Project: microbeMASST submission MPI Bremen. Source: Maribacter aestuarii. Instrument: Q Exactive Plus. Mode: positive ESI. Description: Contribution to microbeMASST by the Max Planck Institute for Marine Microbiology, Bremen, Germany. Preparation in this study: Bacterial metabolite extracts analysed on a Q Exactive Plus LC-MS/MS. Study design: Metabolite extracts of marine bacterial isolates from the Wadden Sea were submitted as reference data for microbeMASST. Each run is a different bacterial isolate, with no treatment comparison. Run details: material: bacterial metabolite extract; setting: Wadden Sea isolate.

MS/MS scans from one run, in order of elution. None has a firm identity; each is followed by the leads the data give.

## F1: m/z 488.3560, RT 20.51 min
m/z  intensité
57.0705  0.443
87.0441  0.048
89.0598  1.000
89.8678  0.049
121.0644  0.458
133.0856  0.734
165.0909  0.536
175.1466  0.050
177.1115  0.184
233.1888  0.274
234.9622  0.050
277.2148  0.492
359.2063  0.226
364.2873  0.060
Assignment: Likely CC(C)(C)CC(C)(C)c1ccc(OCCOCCOCCOCCOCCOCCO)cc1 (C26H46O7, [M+NH4]+). Likely class: Benzene and substituted derivatives.
Fragment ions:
- 359.2063: C18H31O7+
- 233.1888: C16H25O+
- 165.0909: C10H13O2+
- 121.0644: C8H9O+
- 87.0441: C4H7O2+
- 57.0705: C4H9+
Candidates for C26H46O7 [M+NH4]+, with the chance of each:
- CC(C)(C)CC(C)(C)c1ccc(OCCOCCOCCOCCOCCOCCO)cc1 (0.76)
- something else (0.24)

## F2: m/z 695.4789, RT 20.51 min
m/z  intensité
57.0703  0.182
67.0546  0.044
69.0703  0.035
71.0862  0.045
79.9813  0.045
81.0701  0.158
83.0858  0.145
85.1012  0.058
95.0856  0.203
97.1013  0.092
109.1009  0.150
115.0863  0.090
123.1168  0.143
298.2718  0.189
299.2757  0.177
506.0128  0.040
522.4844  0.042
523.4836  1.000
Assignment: By mass alone: 115.0863 C5H11N2O+, 109.1009 C8H13+, 97.1013 C7H13+, 95.0856 C7H11+, 85.1012 C6H13+, 83.0858 C6H11+, 81.0701 C6H9+, 57.0703 C4H9+.

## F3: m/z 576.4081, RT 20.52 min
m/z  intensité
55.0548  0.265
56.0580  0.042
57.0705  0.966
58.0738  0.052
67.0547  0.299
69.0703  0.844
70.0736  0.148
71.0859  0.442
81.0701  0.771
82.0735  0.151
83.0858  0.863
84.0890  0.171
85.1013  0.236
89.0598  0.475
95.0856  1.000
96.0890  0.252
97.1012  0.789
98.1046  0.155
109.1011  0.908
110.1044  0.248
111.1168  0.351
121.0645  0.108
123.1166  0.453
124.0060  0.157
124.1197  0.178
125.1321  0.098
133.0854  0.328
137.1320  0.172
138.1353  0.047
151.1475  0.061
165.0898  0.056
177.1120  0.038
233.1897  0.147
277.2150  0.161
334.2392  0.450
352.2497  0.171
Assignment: Ion formula probably C30H58NO9+. This scan alone may not settle the call.
Fragment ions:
- 277.2150: C18H29O2+
- 233.1897: C16H25O+
- 151.1475: C11H19+
- 137.1320: C10H17+
- 133.0854: C6H13O3+
- 125.1321: C9H17+
- 121.0645: C8H9O+
- 111.1168: C8H15+
- 109.1011: C8H13+
- 97.1012: C7H13+
- 95.0856: C7H11+
- 89.0598: C4H9O2+
- 85.1013: C6H13+
- 83.0858: C6H11+
- 81.0701: C6H9+
- 71.0859: C5H11+
- 69.0703: C5H9+
- 67.0547: C5H7+
- 57.0705: C4H9+
- 55.0548: C4H7+

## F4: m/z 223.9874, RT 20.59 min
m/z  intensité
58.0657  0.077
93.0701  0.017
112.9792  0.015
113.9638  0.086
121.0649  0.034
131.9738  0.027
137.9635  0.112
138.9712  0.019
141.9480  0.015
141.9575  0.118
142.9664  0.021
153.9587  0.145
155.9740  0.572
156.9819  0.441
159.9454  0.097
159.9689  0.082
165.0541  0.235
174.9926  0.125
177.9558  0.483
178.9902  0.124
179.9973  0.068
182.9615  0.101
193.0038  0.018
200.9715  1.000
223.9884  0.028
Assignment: Reads as inorganic or metal-containing ion.

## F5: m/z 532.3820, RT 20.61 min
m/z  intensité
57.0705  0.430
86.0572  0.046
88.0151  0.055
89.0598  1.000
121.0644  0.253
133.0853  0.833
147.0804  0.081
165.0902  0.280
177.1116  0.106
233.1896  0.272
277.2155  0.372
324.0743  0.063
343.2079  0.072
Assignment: Likely CC(C)(C)CC(C)(C)c1ccc(OCCOCCOCCOCCOCCOCCOCCO)cc1 (C28H50O8, [M+NH4]+). Likely class: Benzene and substituted derivatives.
Fragment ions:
- 277.2155: C18H29O2+
- 233.1896: C16H25O+
- 165.0902: C10H13O2+
- 147.0804: C10H11O+
- 121.0644: C8H9O+
- 57.0705: C4H9+
Candidates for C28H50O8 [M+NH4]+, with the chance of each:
- CC(C)(C)CC(C)(C)c1ccc(OCCOCCOCCOCCOCCOCCOCCO)cc1 (0.78)
- something else (0.22)

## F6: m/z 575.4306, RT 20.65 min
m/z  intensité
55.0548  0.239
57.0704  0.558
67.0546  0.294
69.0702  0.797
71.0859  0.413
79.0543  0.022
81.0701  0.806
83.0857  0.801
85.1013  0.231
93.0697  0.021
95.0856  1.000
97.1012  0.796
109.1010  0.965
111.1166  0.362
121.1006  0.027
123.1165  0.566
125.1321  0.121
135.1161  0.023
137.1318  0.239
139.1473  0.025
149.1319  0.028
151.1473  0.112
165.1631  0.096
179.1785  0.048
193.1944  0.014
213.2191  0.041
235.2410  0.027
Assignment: Ion formula probably C32H63O6S+. Another ion of the same compound would help confirm this.
Fragment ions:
- 179.1785: C13H23+
- 165.1631: C12H21+
- 151.1473: C11H19+
- 137.1318: C10H17+
- 125.1321: C9H17+
- 111.1166: C8H15+
- 109.1010: C8H13+
- 97.1012: C7H13+
- 95.0856: C7H11+
- 85.1013: C6H13+
- 83.0857: C6H11+
- 81.0701: C6H9+
- 71.0859: C5H11+
- 69.0702: C5H9+
- 67.0546: C5H7+
- 57.0704: C4H9+
- 55.0548: C4H7+

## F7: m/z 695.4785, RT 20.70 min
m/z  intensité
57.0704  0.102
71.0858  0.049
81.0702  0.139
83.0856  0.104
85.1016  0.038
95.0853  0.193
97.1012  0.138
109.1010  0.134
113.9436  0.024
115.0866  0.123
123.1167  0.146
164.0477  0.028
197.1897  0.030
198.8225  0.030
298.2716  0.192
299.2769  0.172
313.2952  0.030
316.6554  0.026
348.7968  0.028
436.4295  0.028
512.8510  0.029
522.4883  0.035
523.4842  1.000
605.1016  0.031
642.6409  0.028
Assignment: Ion formula probably C36H68N2NaO9+. Another ion of the same compound would help confirm this.
Fragment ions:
- 115.0866: C5H11N2O+
- 109.1010: C8H13+
- 97.1012: C7H13+
- 95.0853: C7H11+
- 83.0856: C6H11+
- 81.0702: C6H9+
- 71.0858: C5H11+
- 57.0704: C4H9+

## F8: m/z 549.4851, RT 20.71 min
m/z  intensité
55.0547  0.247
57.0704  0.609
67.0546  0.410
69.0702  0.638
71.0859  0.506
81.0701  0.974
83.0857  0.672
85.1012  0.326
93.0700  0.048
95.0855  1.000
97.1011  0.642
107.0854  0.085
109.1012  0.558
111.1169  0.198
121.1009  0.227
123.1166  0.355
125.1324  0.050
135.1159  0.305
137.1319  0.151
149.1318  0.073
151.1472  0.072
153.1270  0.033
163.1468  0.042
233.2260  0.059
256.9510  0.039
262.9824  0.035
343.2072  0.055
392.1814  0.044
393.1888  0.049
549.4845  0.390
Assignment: Likely formula C35H66O5 ([M+H-H2O]+, ion C35H65O4+). Likely class: Glycerolipids.
Fragment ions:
- 549.4845: precursor
- 233.2260: C17H29+
- 151.1472: C11H19+
- 149.1318: C11H17+
- 137.1319: C10H17+
- 135.1159: C10H15+
- 125.1324: C9H17+
- 121.1009: C9H13+
- 111.1169: C8H15+
- 109.1012: C8H13+
- 107.0854: C8H11+
- 97.1011: C7H13+
- 95.0855: C7H11+
- 93.0700: C7H9+
- 85.1012: C6H13+
- 83.0857: C6H11+
- 81.0701: C6H9+
- 71.0859: C5H11+
- 69.0702: C5H9+
- 67.0546: C5H7+
- 57.0704: C4H9+
- 55.0547: C4H7+

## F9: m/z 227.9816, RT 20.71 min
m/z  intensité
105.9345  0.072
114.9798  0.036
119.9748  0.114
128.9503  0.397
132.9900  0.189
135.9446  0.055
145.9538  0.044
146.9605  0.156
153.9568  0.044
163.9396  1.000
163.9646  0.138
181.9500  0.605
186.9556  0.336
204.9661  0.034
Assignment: Reads as inorganic or metal-containing ion.

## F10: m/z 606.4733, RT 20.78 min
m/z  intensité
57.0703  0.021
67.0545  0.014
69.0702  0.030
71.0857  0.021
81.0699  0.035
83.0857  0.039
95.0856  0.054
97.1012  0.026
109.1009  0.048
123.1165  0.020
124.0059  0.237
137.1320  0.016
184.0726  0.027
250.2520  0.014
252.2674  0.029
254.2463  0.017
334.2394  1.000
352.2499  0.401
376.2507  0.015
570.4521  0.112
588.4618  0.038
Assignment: Likely formula C33H67NO6S ([M+H]+, ion C33H68NO6S+).

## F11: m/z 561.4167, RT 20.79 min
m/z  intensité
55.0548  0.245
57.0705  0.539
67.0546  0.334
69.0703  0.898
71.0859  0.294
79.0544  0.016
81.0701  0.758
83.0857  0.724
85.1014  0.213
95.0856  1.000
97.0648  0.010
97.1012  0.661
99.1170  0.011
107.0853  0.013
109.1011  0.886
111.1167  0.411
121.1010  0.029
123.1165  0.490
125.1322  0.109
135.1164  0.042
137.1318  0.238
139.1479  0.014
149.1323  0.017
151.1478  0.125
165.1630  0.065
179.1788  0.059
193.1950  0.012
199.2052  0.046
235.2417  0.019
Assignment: By mass alone: 165.1630 C12H21+, 151.1478 C11H19+, 137.1318 C10H17+, 125.1322 C9H17+, 111.1167 C8H15+, 109.1011 C8H13+, 97.1012 C7H13+, 95.0856 C7H11+, 85.1014 C6H13+, 83.0857 C6H11+, 81.0701 C6H9+, 71.0859 C5H11+, 69.0703 C5H9+, 67.0546 C5H7+. Ranked ion formulas (unconfirmed): C31H61O6S+ (89% of fragment height).

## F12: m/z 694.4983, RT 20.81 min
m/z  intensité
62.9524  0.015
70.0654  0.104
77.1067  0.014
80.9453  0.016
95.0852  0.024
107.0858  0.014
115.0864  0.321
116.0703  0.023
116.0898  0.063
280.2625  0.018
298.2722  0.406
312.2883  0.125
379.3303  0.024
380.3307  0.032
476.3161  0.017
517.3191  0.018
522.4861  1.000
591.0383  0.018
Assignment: By mass alone: 115.0864 C5H11N2O+, 70.0654 C4H8N+.

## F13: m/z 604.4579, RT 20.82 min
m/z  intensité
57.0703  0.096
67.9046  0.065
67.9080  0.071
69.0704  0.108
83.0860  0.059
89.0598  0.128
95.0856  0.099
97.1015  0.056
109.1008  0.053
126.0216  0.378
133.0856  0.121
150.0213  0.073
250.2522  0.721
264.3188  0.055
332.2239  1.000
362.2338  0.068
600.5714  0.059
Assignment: Likely formula C33H65NO6S ([M+H]+, ion C33H66NO6S+).
Fragment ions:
- 332.2239: C17H34NO3S+
- 250.2522: C17H32N+
- 150.0213: C4H8NO3S+
- 126.0216: C2H8NO3S+
- 109.1008: C8H13+
- 97.1015: C7H13+
- 95.0856: C7H11+
- 83.0860: C6H11+
- 69.0704: C5H9+
- 57.0703: C4H9+
Candidates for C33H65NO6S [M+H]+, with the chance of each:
- CC(C)CCCCCCCCCC=CC(O)C(CS(=O)(=O)O)NC(=O)C(O)CCCCCCCCCCCC(C)C (in silico) (0.16)
- something else (0.84)

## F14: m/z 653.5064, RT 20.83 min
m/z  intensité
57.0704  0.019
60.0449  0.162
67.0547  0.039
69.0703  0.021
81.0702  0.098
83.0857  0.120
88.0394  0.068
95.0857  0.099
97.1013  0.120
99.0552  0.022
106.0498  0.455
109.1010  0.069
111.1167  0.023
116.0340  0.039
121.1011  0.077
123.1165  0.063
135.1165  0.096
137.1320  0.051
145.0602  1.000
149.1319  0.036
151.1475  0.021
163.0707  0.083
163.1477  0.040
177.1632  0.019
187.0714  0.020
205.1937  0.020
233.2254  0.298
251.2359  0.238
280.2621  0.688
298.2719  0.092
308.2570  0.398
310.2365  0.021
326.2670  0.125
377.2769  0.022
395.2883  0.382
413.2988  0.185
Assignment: [M+H]+ of C37H68N2O7; a weak lead is CCCCCC=CCCCCCCCC(=O)OC(CCCCCCCC)CCCCCCCC(=O)NCC(=O)NC(CO)C(=O)O or something close to it. Likely class: Carboxylic acids and derivatives.
Fragment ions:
- 308.2570: C19H34NO2+
- 251.2359: C17H31O+
- 233.2254: C17H29+
- 163.1477: C12H19+
- 163.0707: C5H11N2O4+
- 145.0602: C5H9N2O3+
- 137.1320: C10H17+
- 135.1165: C10H15+
- 121.1011: C9H13+
- 109.1010: C8H13+
- 106.0498: C3H8NO3+
- 97.1013: C7H13+
- 95.0857: C7H11+
- 88.0394: C3H6NO2+
- 83.0857: C6H11+
- 81.0702: C6H9+
- 60.0449: C2H6NO+
Candidates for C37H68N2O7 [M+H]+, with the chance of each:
- CC(C)CCCCCCCC=CCCC(=O)OC(CCCCCCCCCCCC(C)C)CC(=O)NCC(=O)NC(CO)C(=O)O (0.30)
- CCCCCC=CCCCCCCCC(=O)OC(CCCCCCCC)CCCCCCCC(=O)NCC(=O)NC(CO)C(=O)O (0.08)
- something else (0.62)

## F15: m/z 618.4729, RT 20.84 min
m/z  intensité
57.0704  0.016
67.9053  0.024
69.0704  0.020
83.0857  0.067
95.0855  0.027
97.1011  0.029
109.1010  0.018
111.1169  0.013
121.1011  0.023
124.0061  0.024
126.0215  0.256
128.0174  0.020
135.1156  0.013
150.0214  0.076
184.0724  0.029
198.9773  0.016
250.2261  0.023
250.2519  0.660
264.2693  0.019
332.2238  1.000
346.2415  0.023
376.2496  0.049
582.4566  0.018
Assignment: The ion is C34H68NO6S+.

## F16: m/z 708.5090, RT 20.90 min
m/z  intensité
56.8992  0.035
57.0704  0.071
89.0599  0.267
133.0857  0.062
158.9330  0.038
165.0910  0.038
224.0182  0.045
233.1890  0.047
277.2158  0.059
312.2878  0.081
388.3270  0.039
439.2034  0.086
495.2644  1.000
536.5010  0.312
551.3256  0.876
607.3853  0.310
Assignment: By mass alone: 133.0857 C6H13O3+, 89.0599 C4H9O2+, 57.0704 C4H9+. Often a marker: 89.0599 (polyethylene glycol unit); isomers are possible.
